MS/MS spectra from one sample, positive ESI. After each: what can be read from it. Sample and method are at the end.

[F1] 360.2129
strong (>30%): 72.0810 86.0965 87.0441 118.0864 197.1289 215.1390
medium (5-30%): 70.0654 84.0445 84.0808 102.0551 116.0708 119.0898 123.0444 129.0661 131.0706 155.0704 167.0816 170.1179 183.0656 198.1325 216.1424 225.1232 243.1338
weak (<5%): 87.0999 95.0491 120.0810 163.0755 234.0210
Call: Tentatively Glu-Ile-Val, CCC(C)C(NC(=O)C(N)CCC(=O)O)C(=O)NC(C(=O)O)C(C)C or a related isomer (C16H29N3O6, [M+H]+). Likely class: Polypeptides. (p = 0.51). Observed at 122 s.
Assigned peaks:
  m/z 243.1338 C11H19N2O4+
  m/z 225.1232 C11H17N2O3+
  m/z 215.1390 C10H19N2O3+
  m/z 197.1289 C10H17N2O2+
  m/z 183.0656 C9H11O4+
  m/z 170.1179 C9H16NO2+
  m/z 167.0816 C8H11N2O2+
  m/z 163.0755 C10H11O2+
  m/z 155.0704 C8H11O3+
  m/z 129.0661 C5H9N2O2+
  m/z 123.0444 C7H7O2+
  m/z 120.0810 C8H10N+
  m/z 118.0864 C5H12NO2+
  m/z 116.0708 C5H10NO2+
  m/z 102.0551 C4H8NO2+
  m/z 95.0491 C6H7O+
  m/z 87.0441 C4H7O2+
  m/z 86.0965 C5H12N+
  m/z 84.0808 C5H10N+
  m/z 84.0445 C4H6NO+
  m/z 72.0810 C4H10N+
  m/z 70.0654 C4H8N+
Ranked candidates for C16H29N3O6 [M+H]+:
  Glu-Ile-Val, CCC(C)C(NC(=O)C(N)CCC(=O)O)C(=O)NC(C(=O)O)C(C)C 0.34
  Glu-Leu-Val, CC(C)CC(NC(=O)C(N)CCC(=O)O)C(=O)NC(C(=O)O)C(C)C 0.09
  none of these 0.57

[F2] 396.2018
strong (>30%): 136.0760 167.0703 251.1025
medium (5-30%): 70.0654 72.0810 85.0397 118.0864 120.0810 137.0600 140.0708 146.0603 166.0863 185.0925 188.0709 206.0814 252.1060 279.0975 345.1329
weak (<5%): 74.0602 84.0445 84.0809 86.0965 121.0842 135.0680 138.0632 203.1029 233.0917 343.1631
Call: Best ion formula, uncertain: C20H30NO7+. (p = 0.63). Observed at 115 s.
Assigned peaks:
  m/z 206.0814 C11H12NO3+
  m/z 188.0709 C11H10NO2+
  m/z 167.0703 C9H11O3+
  m/z 166.0863 C9H12NO2+
  m/z 137.0600 C8H9O2+

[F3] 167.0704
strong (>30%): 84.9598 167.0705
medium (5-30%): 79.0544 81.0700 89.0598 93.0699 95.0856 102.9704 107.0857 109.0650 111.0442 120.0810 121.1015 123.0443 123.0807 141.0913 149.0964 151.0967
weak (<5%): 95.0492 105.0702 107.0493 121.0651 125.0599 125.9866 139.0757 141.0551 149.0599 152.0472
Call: Neutral losses: CO2 to 123.0807, C3H2O3 to 81.0700. Low-mass fragments fit 141.0551 C7H9O3+, 125.0599 C7H9O2+, 123.0807 C8H11O+, 123.0443 C7H7O2+, 111.0442 C6H7O2+, 109.0650 C7H9O+, 107.0857 C8H11+, 95.0856 C7H11+, 95.0492 C6H7O+, 93.0699 C7H9+, 89.0598 C4H9O2+, 81.0700 C6H9+, 79.0544 C6H7+. Observed at 131 s.

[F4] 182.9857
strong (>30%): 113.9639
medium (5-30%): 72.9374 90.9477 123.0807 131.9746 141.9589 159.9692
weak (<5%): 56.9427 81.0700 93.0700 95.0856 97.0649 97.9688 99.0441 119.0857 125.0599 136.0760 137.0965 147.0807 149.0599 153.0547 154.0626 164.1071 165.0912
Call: Likely inorganic or metal-containing ion. (p = 0.80). Observed at 132 s.

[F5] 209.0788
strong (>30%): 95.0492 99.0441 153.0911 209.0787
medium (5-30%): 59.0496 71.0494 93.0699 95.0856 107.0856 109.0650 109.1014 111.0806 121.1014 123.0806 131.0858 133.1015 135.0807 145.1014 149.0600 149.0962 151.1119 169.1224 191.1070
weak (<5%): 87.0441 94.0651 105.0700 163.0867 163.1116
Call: Low-mass fragments fit 153.0911 C9H13O2+, 123.0806 C8H11O+, 111.0806 C7H11O+, 109.1014 C8H13+, 109.0650 C7H9O+, 107.0856 C8H11+, 99.0441 C5H7O2+, 95.0856 C7H11+, 95.0492 C6H7O+, 93.0699 C7H9+, 71.0494 C4H7O+, 59.0496 C3H7O+. Observed at 136 s.

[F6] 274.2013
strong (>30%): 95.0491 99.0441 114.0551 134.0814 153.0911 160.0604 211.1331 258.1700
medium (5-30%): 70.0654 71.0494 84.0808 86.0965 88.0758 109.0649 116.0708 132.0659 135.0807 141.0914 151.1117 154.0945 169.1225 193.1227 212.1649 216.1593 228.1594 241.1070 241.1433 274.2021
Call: Best ion formula, uncertain: C14H28NO4+. This scan alone may not settle the call. (p = 0.80). Observed at 137 s.
Assigned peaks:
  m/z 274.2021 C14H28NO4+ precursor
  m/z 258.1700 C13H24NO4+
  m/z 228.1594 C12H22NO3+
  m/z 216.1593 C11H22NO3+
  m/z 212.1649 C12H22NO2+
  m/z 211.1331 C12H19O3+
  m/z 193.1227 C12H17O2+
  m/z 169.1225 C10H17O2+
  m/z 160.0604 C6H10NO4+
  m/z 141.0914 C8H13O2+
  m/z 135.0807 C9H11O+
  m/z 134.0814 C5H12NO3+
  m/z 132.0659 C5H10NO3+
  m/z 116.0708 C5H10NO2+
  m/z 114.0551 C5H8NO2+
  m/z 109.0649 C7H9O+
  m/z 99.0441 C5H7O2+
  m/z 95.0491 C6H7O+
  m/z 88.0758 C4H10NO+
  m/z 86.0965 C5H12N+
  m/z 84.0808 C5H10N+
  m/z 71.0494 C4H7O+
  m/z 70.0654 C4H8N+

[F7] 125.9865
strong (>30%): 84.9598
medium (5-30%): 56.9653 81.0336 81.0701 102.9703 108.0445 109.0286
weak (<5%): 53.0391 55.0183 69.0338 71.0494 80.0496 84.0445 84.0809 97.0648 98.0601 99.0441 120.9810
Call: Reads as calcium adduct ion (CaC3H4NO2+). (p = 0.65). Observed at 109 s.

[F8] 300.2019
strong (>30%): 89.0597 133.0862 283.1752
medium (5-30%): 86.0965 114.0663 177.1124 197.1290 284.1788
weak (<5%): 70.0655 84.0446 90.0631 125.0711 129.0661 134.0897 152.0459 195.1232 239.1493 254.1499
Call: [M+NH4]+ of C12H26O7; best candidate, uncertain: Hexaethylene glycol, OCCOCCOCCOCCOCCOCCO. (p = 0.69). Observed at 107 s.
Assigned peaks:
  m/z 283.1752 C12H27O7+
  m/z 133.0862 C6H13O3+
  m/z 89.0597 C4H9O2+
Ranked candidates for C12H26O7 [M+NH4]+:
  Hexaethylene glycol, OCCOCCOCCOCCOCCOCCO 0.69
  none of these 0.31

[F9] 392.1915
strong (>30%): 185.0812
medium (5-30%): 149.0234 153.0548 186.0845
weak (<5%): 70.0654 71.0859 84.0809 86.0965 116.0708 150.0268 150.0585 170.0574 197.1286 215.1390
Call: Ion C17H30NO9+, likely [M+NH4]+ of C17H26O9; structure open. (p = 0.82). Observed at 123 s.
Assigned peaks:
  m/z 185.0812 C9H13O4+
  m/z 153.0548 C8H9O3+
  m/z 149.0234 C8H5O3+

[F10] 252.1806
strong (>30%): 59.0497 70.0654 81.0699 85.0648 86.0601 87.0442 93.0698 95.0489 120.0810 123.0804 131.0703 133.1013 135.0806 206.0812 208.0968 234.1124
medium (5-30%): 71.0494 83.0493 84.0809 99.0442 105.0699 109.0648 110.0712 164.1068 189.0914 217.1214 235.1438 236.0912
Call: Best ion formula, uncertain: C11H26NO5+. This ion alone may not settle the call. (p = 0.73). Observed at 138 s.
Assigned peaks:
  m/z 164.1068 C10H14NO+
  m/z 135.0806 C9H11O+
  m/z 133.1013 C10H13+
  m/z 131.0703 C6H11O3+
  m/z 123.0804 C8H11O+
  m/z 120.0810 C8H10N+
  m/z 109.0648 C7H9O+
  m/z 105.0699 C8H9+
  m/z 99.0442 C5H7O2+
  m/z 95.0489 C6H7O+
  m/z 93.0698 C7H9+
  m/z 87.0442 C4H7O2+
  m/z 86.0601 C4H8NO+
  m/z 85.0648 C5H9O+
  m/z 84.0809 C5H10N+
  m/z 83.0493 C5H7O+
  m/z 81.0699 C6H9+
  m/z 71.0494 C4H7O+
  m/z 70.0654 C4H8N+
  m/z 59.0497 C3H7O+

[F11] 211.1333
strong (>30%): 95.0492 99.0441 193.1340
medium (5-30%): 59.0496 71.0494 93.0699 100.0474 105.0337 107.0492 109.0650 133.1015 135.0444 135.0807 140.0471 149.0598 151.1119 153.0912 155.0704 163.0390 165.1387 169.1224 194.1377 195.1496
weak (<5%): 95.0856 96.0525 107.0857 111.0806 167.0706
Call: Ion C12H19O3+, likely [M+H]+ of C12H18O3; structure open. (p = 0.89). Observed at 126 s.
Assigned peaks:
  m/z 169.1224 C10H17O2+
  m/z 167.0706 C9H11O3+
  m/z 155.0704 C8H11O3+
  m/z 153.0912 C9H13O2+
  m/z 151.1119 C10H15O+
  m/z 149.0598 C9H9O2+
  m/z 140.0471 C7H8O3+•
  m/z 135.0807 C9H11O+
  m/z 133.1015 C10H13+
  m/z 109.0650 C7H9O+
  m/z 107.0857 C8H11+
  m/z 107.0492 C7H7O+
  m/z 105.0337 C7H5O+
  m/z 99.0441 C5H7O2+
  m/z 95.0856 C7H11+
  m/z 95.0492 C6H7O+
  m/z 93.0699 C7H9+
  m/z 71.0494 C4H7O+
  m/z 59.0496 C3H7O+

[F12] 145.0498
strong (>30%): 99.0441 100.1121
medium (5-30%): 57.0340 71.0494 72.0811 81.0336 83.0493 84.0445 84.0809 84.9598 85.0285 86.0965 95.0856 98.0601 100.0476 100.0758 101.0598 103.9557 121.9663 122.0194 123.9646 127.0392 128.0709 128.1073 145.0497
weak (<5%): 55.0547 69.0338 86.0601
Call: Neutral losses: H2O to 127.0392, CH2O2 to 99.0441, C2H4O2 to 85.0285, C2H2O3 to 71.0494. Low-mass fragments fit 127.0392 C6H7O3+, 101.0598 C5H9O2+, 99.0441 C5H7O2+, 85.0285 C4H5O2+, 84.0445 C4H6NO+, 83.0493 C5H7O+, 81.0336 C5H5O+, 71.0494 C4H7O+, 57.0340 C3H5O+. Observed at 113 s.

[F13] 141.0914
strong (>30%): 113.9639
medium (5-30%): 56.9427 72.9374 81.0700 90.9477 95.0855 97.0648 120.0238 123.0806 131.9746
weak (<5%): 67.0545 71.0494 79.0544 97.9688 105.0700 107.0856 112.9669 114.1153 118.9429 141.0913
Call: The ion is C8H13O2+. This scan alone may not settle the call. Some main peaks are unassigned, so the spectrum may be mixed. Observed at 148 s.

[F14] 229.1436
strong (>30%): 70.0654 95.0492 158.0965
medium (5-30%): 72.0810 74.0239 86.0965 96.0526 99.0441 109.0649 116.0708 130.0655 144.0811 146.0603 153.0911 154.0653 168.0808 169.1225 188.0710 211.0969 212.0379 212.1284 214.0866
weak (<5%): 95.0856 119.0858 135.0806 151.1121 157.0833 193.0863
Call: Low-mass fragments fit 169.1225 C10H17O2+, 158.0965 C11H12N+, 153.0911 C9H13O2+, 144.0811 C10H10N+, 130.0655 C9H8N+, 109.0649 C7H9O+, 99.0441 C5H7O2+, 95.0492 C6H7O+, 86.0965 C5H12N+, 72.0810 C4H10N+, 70.0654 C4H8N+. Commonly read as 70.0654 (proline immonium), though other structures fit. Observed at 127 s.

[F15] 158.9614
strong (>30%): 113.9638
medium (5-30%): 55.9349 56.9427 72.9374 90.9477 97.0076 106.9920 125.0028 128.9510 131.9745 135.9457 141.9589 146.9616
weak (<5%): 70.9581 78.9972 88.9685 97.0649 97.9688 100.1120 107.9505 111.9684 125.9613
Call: Likely inorganic or metal-containing ion. (p = 0.80). Observed at 111 s.

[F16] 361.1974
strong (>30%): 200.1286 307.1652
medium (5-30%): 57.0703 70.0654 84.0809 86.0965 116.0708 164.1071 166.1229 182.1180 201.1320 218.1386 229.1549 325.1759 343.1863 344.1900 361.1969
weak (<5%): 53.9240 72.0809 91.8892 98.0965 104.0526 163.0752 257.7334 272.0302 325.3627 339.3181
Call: Ion C16H29N2O7+, likely [M+H]+ of C16H28N2O7; structure open. Likely class: Carboxylic acids and derivatives. (p = 0.76). Observed at 107 s.
Assigned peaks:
  m/z 361.1969 C16H29N2O7+ precursor
  m/z 343.1863 C16H27N2O6+
  m/z 325.1759 C16H25N2O5+
  m/z 307.1652 C16H23N2O4+
  m/z 229.1549 C11H21N2O3+
  m/z 218.1386 C10H20NO4+
  m/z 200.1286 C10H18NO3+
  m/z 182.1180 C10H16NO2+
  m/z 166.1229 C10H16NO+
  m/z 164.1071 C10H14NO+
  m/z 116.0708 C5H10NO2+
  m/z 86.0965 C5H12N+
  m/z 84.0809 C5H10N+
  m/z 72.0809 C4H10N+
  m/z 70.0654 C4H8N+
  m/z 57.0703 C4H9+

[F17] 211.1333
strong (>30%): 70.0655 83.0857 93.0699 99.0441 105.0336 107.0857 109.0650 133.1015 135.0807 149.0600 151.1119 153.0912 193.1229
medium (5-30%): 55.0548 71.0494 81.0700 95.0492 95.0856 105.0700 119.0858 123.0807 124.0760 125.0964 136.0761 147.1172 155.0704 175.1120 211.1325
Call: Neutral losses: H2O to 193.1229, 2 H2O to 175.1120, C2H4O2 to 151.1119, CH2O2 + H2O to 147.1172. Low-mass fragments fit 155.0704 C8H11O3+, 153.0912 C9H13O2+, 151.1119 C10H15O+, 147.1172 C11H15+, 136.0761 C8H10NO+, 135.0807 C9H11O+, 133.1015 C10H13+, 125.0964 C8H13O+, 123.0807 C8H11O+, 119.0858 C9H11+, 109.0650 C7H9O+, 107.0857 C8H11+, 105.0700 C8H9+, 99.0441 C5H7O2+, 95.0856 C7H11+, 95.0492 C6H7O+, 93.0699 C7H9+, 83.0857 C6H11+, 81.0700 C6H9+, 71.0494 C4H7O+, 55.0548 C4H7+. Commonly read as 136.0761 (tyrosine immonium), though other structures fit. Observed at 149 s.

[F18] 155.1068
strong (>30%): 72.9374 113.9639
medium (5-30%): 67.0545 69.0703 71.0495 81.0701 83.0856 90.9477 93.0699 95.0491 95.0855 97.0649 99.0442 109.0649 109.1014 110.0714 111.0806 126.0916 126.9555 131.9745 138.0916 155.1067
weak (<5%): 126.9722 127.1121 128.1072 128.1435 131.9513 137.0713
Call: Ion C9H15O2+, likely [M+H]+ of C9H14O2; structure open. Some main peaks are unassigned, so the spectrum may be mixed. Observed at 113 s.

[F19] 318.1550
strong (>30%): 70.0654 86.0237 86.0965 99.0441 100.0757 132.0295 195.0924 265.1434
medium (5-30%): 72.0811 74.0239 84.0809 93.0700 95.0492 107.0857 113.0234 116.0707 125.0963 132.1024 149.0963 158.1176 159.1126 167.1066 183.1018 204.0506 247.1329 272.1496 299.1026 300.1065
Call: Best ion formula, uncertain: C14H24NO7+. (p = 0.83). Observed at 138 s.
Assigned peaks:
  m/z 272.1496 C13H22NO5+
  m/z 204.0506 C7H10NO6+
  m/z 183.1018 C10H15O3+
  m/z 167.1066 C10H15O2+
  m/z 158.1176 C8H16NO2+
  m/z 149.0963 C10H13O+
  m/z 132.1024 C6H14NO2+
  m/z 132.0295 C4H6NO4+
  m/z 125.0963 C8H13O+
  m/z 116.0707 C5H10NO2+
  m/z 113.0234 C5H5O3+
  m/z 107.0857 C8H11+
  m/z 100.0757 C5H10NO+
  m/z 99.0441 C5H7O2+
  m/z 95.0492 C6H7O+
  m/z 93.0700 C7H9+
  m/z 86.0965 C5H12N+
  m/z 86.0237 C3H4NO2+
  m/z 84.0809 C5H10N+
  m/z 74.0239 C2H4NO2+
  m/z 72.0811 C4H10N+
  m/z 70.0654 C4H8N+

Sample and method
Organism: Homo sapiens
Acquired on: Q Exactive
Study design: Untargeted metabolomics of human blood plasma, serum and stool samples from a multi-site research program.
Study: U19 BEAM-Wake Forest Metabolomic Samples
